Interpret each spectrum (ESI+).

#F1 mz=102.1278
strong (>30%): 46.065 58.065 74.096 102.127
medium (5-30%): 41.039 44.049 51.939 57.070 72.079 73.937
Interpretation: Likely Triethylamine, CCN(CC)CC (C6H15N, [M+H]+). Class: Organonitrogen compounds.
Peak assignments: 102.127 C6H16N+ (precursor) | 74.096 C4H12N+ (loss of C2H4) | 58.065 C3H8N+ (loss of C3H8) | 57.070 C4H9+ (loss of C2H7N) | 46.065 C2H8N+ (loss of C4H8) | 44.049 C2H6N+ (loss of C4H10) | 41.039 C3H5+ (loss of C3H11N)
Candidates for C6H15N [M+H]+, with the chance of each: Triethylamine, CCN(CC)CC (80%) | not listed (20%)

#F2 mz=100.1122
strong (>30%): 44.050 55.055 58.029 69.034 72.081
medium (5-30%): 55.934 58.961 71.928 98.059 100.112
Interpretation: Best ion formula, uncertain: C6H14N+. The call may need more than this one scan.
Peak assignments: 100.112 C6H14N+ (precursor) | 72.081 C4H10N+ (loss of C2H4) | 55.055 C4H7+ (loss of C2H7N) | 44.050 C2H6N+ (loss of C4H8)
Candidates for C6H13N [M+H]+, with the chance of each: CC1CCCCN1 (9%) | Cyclohexylamine, NC1CCCCC1 (5%) | not listed (86%)

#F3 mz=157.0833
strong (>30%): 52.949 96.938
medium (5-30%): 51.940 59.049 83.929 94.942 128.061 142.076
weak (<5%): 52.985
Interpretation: Likely inorganic or metal-containing ion.

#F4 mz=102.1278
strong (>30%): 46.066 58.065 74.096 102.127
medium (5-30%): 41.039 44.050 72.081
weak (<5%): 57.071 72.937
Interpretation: Likely Triethylamine, CCN(CC)CC (C6H15N, [M+H]+).
Peak assignments: 102.127 C6H16N+ (precursor) | 74.096 C4H12N+ (loss of C2H4) | 72.081 C4H10N+ (loss of C2H6) | 58.065 C3H8N+ (loss of C3H8) | 57.071 C4H9+ (loss of C2H7N) | 46.066 C2H8N+ (loss of C4H8) | 44.050 C2H6N+ (loss of C4H10) | 41.039 C3H5+ (loss of C3H11N)
Candidates for C6H15N [M+H]+, with the chance of each: Triethylamine, CCN(CC)CC (80%) | not listed (20%)

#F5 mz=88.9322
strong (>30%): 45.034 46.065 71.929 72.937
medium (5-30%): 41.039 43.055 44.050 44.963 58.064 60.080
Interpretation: Likely iron adduct ion: FeHO2+.

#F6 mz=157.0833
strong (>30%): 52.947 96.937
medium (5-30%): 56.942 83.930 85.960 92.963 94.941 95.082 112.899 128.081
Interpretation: Likely inorganic or metal-containing ion.

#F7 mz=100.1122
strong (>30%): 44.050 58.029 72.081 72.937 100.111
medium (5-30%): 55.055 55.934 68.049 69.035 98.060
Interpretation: Best ion formula, uncertain: C6H14N+. The call may need more than this one scan.
Peak assignments: 100.111 C6H14N+ (precursor) | 72.081 C4H10N+ (loss of C2H4) | 55.055 C4H7+ (loss of C2H7N) | 44.050 C2H6N+ (loss of C4H8)
Candidates for C6H13N [M+H]+, with the chance of each: CC1CCCCN1 (9%) | Cyclohexylamine, NC1CCCCC1 (5%) | not listed (86%)

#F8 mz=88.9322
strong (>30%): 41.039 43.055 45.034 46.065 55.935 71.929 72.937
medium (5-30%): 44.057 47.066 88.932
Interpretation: Likely iron adduct ion: FeHO2+.

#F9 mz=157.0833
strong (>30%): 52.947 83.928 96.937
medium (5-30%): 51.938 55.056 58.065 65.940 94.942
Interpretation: Likely inorganic or metal-containing ion.

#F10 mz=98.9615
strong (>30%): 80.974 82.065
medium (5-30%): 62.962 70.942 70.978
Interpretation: Likely inorganic or metal-containing ion.

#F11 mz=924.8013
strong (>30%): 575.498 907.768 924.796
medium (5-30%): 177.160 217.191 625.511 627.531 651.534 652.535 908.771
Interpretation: Ion formula C59H106NO6+; adduct and structure open.

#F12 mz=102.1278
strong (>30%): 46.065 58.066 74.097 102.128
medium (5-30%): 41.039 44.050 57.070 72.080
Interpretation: Likely Triethylamine, CCN(CC)CC (C6H15N, [M+H]+).
Peak assignments: 102.128 C6H16N+ (precursor) | 74.097 C4H12N+ (loss of C2H4) | 72.080 C4H10N+ (loss of C2H6) | 58.066 C3H8N+ (loss of C3H8) | 57.070 C4H9+ (loss of C2H7N) | 46.065 C2H8N+ (loss of C4H8) | 44.050 C2H6N+ (loss of C4H10) | 41.039 C3H5+ (loss of C3H11N)
Candidates for C6H15N [M+H]+, with the chance of each: Triethylamine, CCN(CC)CC (80%) | not listed (20%)

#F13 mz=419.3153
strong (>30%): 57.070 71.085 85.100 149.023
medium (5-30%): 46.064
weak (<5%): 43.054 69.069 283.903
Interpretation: Candidate ion formulas, none certain: C26H43O4+ (65% of fragment height). Top candidate: [M+H]+ of C26H42O4. Assuming C26H43O4+: assigned ions: 149.023 C8H5O3+, 85.100 C6H13+, 71.085 C5H11+, 69.069 C5H9+, 57.070 C4H9+, 43.054 C3H7+. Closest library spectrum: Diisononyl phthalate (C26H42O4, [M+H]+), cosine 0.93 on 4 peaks; too weak to name it.

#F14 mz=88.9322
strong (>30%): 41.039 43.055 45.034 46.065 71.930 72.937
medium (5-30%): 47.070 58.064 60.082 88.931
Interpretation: Likely iron adduct ion: FeHO2+.

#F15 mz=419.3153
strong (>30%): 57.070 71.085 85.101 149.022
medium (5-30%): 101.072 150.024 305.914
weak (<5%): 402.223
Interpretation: Candidate ion formulas, none certain: C26H43O4+ (55% of fragment height). Top candidate: [M+H]+ of C26H42O4. Assuming C26H43O4+: main product ions: 149.022 C8H5O3+, 85.101 C6H13+, 71.085 C5H11+, 57.070 C4H9+. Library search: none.

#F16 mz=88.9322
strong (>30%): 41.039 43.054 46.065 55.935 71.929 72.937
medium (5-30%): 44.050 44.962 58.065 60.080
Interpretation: Likely iron adduct ion: FeHO2+.

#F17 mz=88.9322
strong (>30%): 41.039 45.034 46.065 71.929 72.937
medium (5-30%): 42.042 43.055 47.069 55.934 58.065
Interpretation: Likely iron adduct ion: FeHO2+.

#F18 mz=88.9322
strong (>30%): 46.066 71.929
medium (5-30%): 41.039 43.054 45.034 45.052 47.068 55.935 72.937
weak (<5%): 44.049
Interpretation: Likely iron adduct ion: FeHO2+.

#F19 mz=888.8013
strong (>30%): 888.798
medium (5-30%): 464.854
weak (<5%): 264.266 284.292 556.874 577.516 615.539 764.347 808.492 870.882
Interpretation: Best ion formula, uncertain: C56H106NO6+.

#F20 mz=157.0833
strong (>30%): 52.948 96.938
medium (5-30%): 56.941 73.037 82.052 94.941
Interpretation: Likely inorganic or metal-containing ion.

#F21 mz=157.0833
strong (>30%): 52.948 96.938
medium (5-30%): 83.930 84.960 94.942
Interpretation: Likely inorganic or metal-containing ion.

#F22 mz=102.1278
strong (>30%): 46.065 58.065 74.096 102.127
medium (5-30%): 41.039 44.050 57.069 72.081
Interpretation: Likely Triethylamine, CCN(CC)CC (C6H15N, [M+H]+). Class: Organonitrogen compounds.
Peak assignments: 102.127 C6H16N+ (precursor) | 74.096 C4H12N+ (loss of C2H4) | 72.081 C4H10N+ (loss of C2H6) | 58.065 C3H8N+ (loss of C3H8) | 57.069 C4H9+ (loss of C2H7N) | 46.065 C2H8N+ (loss of C4H8) | 44.050 C2H6N+ (loss of C4H10) | 41.039 C3H5+ (loss of C3H11N)
Candidates for C6H15N [M+H]+, with the chance of each: Triethylamine, CCN(CC)CC (80%) | not listed (20%)

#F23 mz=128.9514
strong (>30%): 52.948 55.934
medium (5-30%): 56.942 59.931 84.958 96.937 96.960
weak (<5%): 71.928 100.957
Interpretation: Likely inorganic or metal-containing ion.

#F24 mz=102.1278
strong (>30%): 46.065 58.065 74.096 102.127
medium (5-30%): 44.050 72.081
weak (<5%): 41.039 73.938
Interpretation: Likely Triethylamine, CCN(CC)CC (C6H15N, [M+H]+).
Peak assignments: 102.127 C6H16N+ (precursor) | 74.096 C4H12N+ (loss of C2H4) | 72.081 C4H10N+ (loss of C2H6) | 58.065 C3H8N+ (loss of C3H8) | 46.065 C2H8N+ (loss of C4H8) | 44.050 C2H6N+ (loss of C4H10) | 41.039 C3H5+ (loss of C3H11N)
Candidates for C6H15N [M+H]+, with the chance of each: Triethylamine, CCN(CC)CC (80%) | not listed (20%)

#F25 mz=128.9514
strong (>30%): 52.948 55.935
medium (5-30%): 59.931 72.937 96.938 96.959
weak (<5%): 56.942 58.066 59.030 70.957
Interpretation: Likely inorganic or metal-containing ion.

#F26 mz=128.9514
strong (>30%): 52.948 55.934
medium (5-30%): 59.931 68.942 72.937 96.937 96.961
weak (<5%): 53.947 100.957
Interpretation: Likely inorganic or metal-containing ion.

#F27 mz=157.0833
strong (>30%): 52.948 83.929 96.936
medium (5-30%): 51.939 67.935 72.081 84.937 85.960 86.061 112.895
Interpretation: Likely inorganic or metal-containing ion.

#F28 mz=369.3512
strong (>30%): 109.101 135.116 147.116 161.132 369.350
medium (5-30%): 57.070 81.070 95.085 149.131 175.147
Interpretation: [M+H-H2O]+ of C27H46O; best candidate, uncertain: Cholesterol, CC(C)CCCC(C)C1CCC2C3CC=C4CC(O)CCC4(C)C3CCC12C. Class: Steroids and steroid derivatives.
Peak assignments: 369.350 C27H45+ (precursor) | 175.147 C13H19+ | 161.132 C12H17+ | 149.131 C11H17+ | 147.116 C11H15+ | 135.116 C10H15+ | 109.101 C8H13+ | 95.085 C7H11+ | 81.070 C6H9+ | 57.070 C4H9+
Candidates for C27H46O [M+H-H2O]+, with the chance of each: Cholesterol, CC(C)CCCC(C)C1CCC2C3CC=C4CC(O)CCC4(C)C3CCC12C (59%) | not listed (41%)

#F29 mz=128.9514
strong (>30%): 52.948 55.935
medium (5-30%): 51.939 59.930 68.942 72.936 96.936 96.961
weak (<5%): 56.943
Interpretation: Likely inorganic or metal-containing ion.

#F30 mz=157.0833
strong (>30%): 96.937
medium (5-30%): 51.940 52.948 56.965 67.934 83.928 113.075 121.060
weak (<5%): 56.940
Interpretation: Likely inorganic or metal-containing ion.

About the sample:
Source: Homo sapiens
Mass spectrometer: 6545 Q-TOF LC/MS
Dataset: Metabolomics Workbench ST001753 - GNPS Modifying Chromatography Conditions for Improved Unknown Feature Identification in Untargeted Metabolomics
